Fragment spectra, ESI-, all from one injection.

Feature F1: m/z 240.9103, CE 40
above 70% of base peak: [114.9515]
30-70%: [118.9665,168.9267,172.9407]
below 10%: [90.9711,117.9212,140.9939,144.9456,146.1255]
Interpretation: Likely inorganic or metal-containing ion. The spectrum may be mixed. Eluted at 5.0 min.

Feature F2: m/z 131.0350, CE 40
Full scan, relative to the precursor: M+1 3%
above 70% of base peak: [87.0448 [C4H7O2-]]
10-30%: [69.0341 [C4H5O-]]
below 10%: [64.0695,92.0807,113.0249 [C5H5O3-],131.0355 [precursor]]
Interpretation: Tentatively Glutaric acid, O=C(O)CCCC(=O)O (C5H8O4, [M-H]-). Eluted at 4.6 min.
Ranked candidates for C5H8O4 [M-H]-: Glutaric acid, O=C(O)CCCC(=O)O (0.64); Methylsuccinic acid, CC(CC(=O)O)C(=O)O (0.04); 2-hydroxy-2-methyl-3-oxobutanoic acid, CC(=O)C(C)(O)C(=O)O (0.03); none of these (0.29)

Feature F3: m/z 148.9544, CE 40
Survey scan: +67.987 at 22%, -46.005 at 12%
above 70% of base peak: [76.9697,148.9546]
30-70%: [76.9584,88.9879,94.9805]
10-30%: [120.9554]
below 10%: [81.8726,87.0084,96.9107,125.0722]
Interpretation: Likely inorganic or metal-containing ion. Eluted at 5.4 min.

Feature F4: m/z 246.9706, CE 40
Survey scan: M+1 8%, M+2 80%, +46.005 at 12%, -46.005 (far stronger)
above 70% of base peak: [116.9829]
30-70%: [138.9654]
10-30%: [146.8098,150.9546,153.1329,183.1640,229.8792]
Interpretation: Likely inorganic or metal-containing ion. Eluted at 5.4 min.

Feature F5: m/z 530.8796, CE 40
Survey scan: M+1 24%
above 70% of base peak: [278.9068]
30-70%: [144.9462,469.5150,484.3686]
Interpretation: Likely inorganic or metal-containing ion. Eluted at 5.5 min.

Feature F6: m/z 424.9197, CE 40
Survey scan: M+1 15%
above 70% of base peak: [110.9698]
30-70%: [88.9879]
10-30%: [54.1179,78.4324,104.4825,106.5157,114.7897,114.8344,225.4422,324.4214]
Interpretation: Likely inorganic or metal-containing ion. Eluted at 5.0 min.

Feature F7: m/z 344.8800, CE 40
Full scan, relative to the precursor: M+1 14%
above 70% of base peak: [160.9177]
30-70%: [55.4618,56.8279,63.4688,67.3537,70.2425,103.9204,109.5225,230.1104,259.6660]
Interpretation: Likely inorganic or metal-containing ion. A better scan would help confirm this. Eluted at 5.8 min.

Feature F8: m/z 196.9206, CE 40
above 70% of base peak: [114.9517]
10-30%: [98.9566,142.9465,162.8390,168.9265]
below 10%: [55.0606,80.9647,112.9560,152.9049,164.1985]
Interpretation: Likely inorganic or metal-containing ion. Eluted at 4.9 min.

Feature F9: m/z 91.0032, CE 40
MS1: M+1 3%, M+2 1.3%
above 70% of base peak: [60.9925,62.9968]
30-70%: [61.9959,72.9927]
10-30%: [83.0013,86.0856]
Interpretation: Precursor loses H2O to 72.9927, CH2O to 60.9925. Formula: undetermined. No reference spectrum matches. Eluted at 5.7 min.

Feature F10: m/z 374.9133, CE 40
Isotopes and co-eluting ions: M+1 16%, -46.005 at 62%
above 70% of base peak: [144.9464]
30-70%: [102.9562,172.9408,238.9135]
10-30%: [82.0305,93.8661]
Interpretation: Likely inorganic or metal-containing ion. Eluted at 4.2 min.

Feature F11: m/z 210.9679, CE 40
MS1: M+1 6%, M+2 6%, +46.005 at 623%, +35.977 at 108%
above 70% of base peak: [108.0216 [C6H4O2-•]]
Interpretation: Likely formula C6H6O5S ([M+Na-2H]-, ion C6H4NaO5S-). Another ion of the same compound would help confirm this. Eluted at 4.1 min.

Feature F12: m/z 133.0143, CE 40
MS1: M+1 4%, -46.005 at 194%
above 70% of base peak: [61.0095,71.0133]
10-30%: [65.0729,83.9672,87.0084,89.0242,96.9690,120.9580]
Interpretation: The ion is C4H5O5-. Eluted at 5.0 min.

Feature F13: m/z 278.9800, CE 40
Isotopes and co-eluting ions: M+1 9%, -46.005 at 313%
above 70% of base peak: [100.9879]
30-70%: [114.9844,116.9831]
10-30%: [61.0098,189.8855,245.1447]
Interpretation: Likely inorganic or metal-containing ion. Eluted at 5.3 min.

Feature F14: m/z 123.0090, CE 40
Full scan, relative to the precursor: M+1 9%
above 70% of base peak: [95.0136 [C5H3O2-]]
30-70%: [123.0092 [precursor]]
10-30%: [94.9804]
below 10%: [67.2479,72.4176,90.6862,92.3764,104.6159]
Interpretation: The ion is C6H3O3-. Eluted at 4.2 min.
Ranked candidates for C6H4O3 [M-H]-: Hydroxy-1,4-benzoquinone, O=C1C=CC(=O)C(O)=C1 (0.14); none of these (0.86)

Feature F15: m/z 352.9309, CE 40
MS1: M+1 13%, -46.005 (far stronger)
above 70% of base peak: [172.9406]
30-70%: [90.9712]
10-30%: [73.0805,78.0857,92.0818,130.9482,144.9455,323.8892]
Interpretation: Likely inorganic or metal-containing ion. Eluted at 4.4 min.

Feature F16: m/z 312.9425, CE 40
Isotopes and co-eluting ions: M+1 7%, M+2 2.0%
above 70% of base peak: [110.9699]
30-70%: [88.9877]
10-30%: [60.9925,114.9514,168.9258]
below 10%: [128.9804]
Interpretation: Likely inorganic or metal-containing ion. Eluted at 5.0 min.

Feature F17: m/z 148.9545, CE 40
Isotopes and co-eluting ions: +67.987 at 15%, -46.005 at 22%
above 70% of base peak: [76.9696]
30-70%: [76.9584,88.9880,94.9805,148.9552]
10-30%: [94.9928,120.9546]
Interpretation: Likely inorganic or metal-containing ion. Eluted at 4.6 min.

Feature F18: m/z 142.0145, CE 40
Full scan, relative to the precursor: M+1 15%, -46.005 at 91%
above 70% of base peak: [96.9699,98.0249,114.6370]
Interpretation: The ion is C5H4NO4-. A better scan would help confirm this. Some main peaks are unassigned, so the spectrum may be mixed. Eluted at 5.8 min.

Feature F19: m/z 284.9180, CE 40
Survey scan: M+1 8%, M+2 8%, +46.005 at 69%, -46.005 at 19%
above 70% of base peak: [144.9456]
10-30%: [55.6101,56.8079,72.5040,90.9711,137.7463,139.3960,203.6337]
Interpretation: Likely inorganic or metal-containing ion. A better scan would help confirm this. Eluted at 4.3 min.

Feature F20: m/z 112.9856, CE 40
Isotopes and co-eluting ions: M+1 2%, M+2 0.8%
above 70% of base peak: [68.9952 [CF3-]]
Interpretation: Likely Trifluoroacetic acid, O=C(O)C(F)(F)F (C2HF3O2, [M-H]-). Likely class: Carboxylic acids and derivatives. A better scan would help confirm this. Eluted at 5.4 min.
Ranked candidates for C2HF3O2 [M-H]-: Trifluoroacetic acid, O=C(O)C(F)(F)F (0.77); none of these (0.23)

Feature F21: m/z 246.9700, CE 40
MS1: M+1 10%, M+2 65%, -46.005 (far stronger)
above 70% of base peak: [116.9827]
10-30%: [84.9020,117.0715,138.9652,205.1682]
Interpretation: Likely inorganic or metal-containing ion. Eluted at 4.4 min.

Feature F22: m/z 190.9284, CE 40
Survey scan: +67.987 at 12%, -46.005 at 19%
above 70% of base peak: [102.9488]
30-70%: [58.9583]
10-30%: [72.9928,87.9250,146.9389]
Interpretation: Likely inorganic or metal-containing ion. Eluted at 5.7 min.

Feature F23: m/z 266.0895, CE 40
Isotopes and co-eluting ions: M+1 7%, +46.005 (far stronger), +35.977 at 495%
above 70% of base peak: [134.0473 [C5H4N5- deprotonated adenine]]
below 10%: [107.0363 [C4H3N4-]]
Interpretation: Likely Adenosine, Nc1ncnc2c1ncn2C1OC(CO)C(O)C1O (C10H13N5O4, [M-H]-). Eluted at 5.7 min.
Ranked candidates for C10H13N5O4 [M-H]-: Adenosine, Nc1ncnc2c1ncn2C1OC(CO)C(O)C1O (0.78); none of these (0.22)

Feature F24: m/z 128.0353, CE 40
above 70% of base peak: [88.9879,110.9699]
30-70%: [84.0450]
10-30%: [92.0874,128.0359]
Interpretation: Best ion formula, uncertain: C5H6NO3-. Some main peaks are unassigned, so the spectrum may be mixed. Eluted at 4.4 min.

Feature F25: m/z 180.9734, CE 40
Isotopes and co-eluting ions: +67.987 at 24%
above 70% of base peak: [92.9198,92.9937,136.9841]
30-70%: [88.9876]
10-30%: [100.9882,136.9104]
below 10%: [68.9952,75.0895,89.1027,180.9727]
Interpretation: Likely inorganic or metal-containing ion. Eluted at 4.4 min.

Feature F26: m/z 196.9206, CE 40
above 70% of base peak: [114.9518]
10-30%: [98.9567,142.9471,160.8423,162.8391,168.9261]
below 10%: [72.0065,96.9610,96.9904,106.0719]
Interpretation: Likely inorganic or metal-containing ion. Eluted at 4.5 min.

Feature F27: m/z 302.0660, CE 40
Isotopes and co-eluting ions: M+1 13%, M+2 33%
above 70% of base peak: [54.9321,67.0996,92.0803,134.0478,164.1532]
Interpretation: Tentatively Adenosine, Nc1ncnc2c1ncn2C1OC(CO)C(O)C1O (C10H13N5O4, [M+Cl]-). Some main peaks are unassigned, so the spectrum may be mixed. Eluted at 5.7 min.

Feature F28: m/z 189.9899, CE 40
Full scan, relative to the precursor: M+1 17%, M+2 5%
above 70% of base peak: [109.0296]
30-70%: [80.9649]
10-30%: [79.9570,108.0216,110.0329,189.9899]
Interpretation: Best ion formula, uncertain: C6H5O5S-. What was isolated is the M+1 isotope of that ion. Eluted at 4.2 min.

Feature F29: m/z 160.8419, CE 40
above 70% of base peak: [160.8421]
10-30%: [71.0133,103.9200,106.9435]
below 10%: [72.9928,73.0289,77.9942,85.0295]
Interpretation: Likely inorganic or metal-containing ion. Eluted at 5.8 min.

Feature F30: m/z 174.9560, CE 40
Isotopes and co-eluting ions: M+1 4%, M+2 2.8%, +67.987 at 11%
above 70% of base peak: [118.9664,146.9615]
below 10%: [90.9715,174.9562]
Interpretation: Probably not a sample metabolite as such: calcium adduct ion, CaC3H3O6-. Eluted at 5.3 min.

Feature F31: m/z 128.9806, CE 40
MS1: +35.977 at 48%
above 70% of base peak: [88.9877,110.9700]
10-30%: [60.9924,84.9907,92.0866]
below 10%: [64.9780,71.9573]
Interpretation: Precursor loses H2O to 110.9700, CO2 to 84.9907. Formula: undetermined. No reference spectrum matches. Eluted at 5.3 min.

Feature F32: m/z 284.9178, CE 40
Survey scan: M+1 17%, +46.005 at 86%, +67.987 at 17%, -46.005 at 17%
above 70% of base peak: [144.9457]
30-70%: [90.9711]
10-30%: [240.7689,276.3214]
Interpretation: Likely inorganic or metal-containing ion. Eluted at 4.5 min.

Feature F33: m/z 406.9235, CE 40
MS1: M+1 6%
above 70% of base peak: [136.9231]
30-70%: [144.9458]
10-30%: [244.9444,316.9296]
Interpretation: Likely inorganic or metal-containing ion. Eluted at 4.1 min.

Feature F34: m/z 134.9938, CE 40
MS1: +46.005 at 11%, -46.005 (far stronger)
above 70% of base peak: [116.9830 [C3HO5-]]
30-70%: [107.0362]
10-30%: [60.9926 [CHO3-],63.0053]
below 10%: [92.0257,101.8520]
Interpretation: Best ion formula, uncertain: C3H3O6-. Another ion of the same compound would help confirm this. Eluted at 5.7 min.

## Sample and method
Sample origin: Canis lupus familiaris
MS platform: Thermo Q Exactive Orbitrap
Preparation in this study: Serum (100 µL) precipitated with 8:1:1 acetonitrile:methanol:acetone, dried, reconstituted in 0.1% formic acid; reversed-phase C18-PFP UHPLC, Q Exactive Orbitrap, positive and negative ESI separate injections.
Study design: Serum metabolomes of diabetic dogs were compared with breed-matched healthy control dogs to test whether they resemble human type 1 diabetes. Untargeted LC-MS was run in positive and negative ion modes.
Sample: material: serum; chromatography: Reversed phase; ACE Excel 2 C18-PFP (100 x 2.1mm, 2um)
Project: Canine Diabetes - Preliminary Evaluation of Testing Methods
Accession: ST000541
